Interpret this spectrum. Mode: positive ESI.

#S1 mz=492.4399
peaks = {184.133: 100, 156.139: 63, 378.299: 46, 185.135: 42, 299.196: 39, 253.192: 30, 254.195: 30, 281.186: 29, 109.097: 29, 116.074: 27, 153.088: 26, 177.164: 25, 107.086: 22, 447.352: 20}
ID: Ion formula probably C31H58NO3+. Much of the strong signal is not assigned to this ion. RT = 545 s

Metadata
Organism or sample type: Alcyonacea (coral)
Instrument: maXis 4G
Preparation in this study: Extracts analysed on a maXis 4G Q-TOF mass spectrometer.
Method: maXis 4G, LC-MS/MS
Material: coral extract
Study: SIO coral
Tags: coral
